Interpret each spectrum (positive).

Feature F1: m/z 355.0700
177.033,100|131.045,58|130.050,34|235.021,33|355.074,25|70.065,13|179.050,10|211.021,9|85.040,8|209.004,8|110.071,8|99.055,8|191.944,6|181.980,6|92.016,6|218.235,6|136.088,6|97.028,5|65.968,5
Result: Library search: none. No formula scored well. Small ions: 130.050 C5H8NO3+, 110.071 C5H8N3+, 99.055 C4H7N2O+, 85.040 C3H5N2O+, 70.065 C4H8N+. Retention 20 s.

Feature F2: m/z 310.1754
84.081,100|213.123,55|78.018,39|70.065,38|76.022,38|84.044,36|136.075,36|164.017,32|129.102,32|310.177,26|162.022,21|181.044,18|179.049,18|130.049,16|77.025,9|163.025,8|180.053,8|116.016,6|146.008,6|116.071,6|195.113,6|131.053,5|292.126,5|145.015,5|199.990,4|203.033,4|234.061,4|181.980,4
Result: [M+H]+ of C15H23N3O4; a weak lead is Pro-Pro-Pro, O=C(O)C1CCCN1C(=O)C1CCCN1C(=O)C1CCCN1 or something close to it. A better scan would help confirm this. Retention 22 s.
Fragment ions: 310.177: precursor; 213.123: C10H17N2O3+ (loss of C5H7NO); 195.113: C10H15N2O2+; 136.075: C8H10NO+; 130.049: C5H8NO3+; 129.102: C6H13N2O+; 116.071: C5H10NO2+; 84.081: C5H10N+; 84.044: C4H6NO+; 70.065: C4H8N+
Candidates for C15H23N3O4 [M+H]+, with the chance of each: Pro-Pro-Pro, O=C(O)C1CCCN1C(=O)C1CCCN1C(=O)C1CCCN1 65%; none of these 35%

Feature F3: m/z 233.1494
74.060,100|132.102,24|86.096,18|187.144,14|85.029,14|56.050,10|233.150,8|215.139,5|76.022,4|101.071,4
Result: C10H21N2O4+; most likely C10H20N2O4 as [M+H]+. No structure assigned. Retention 30 s.
Fragment ions: 233.150: precursor; 215.139: C10H19N2O3+ (loss of H2O); 187.144: C9H19N2O2+ (loss of CH2O2); 132.102: C6H14NO2+; 101.071: C4H9N2O+; 86.096: C5H12N+; 85.029: C4H5O2+; 74.060: C3H8NO+; 56.050: C3H6N+
Candidates for C10H20N2O4 [M+H]+, with the chance of each: Threonylleucine, CC(C)CC(NC(=O)C(N)C(C)O)C(=O)O 30%; Thr-Ile, CCC(C)C(NC(=O)C(N)C(C)O)C(=O)O 10%; none of these 60%

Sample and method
Species: Mus musculus
Instrument: Q Exactive
Preparation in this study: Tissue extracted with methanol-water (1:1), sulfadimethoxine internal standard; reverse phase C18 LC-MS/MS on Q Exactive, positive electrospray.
Material: esophagus
Method: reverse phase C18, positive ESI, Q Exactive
Extract: methanol-water (1:1)
Study: ABX 3D Mouse Plates 1-16
Keywords: 3DMouse
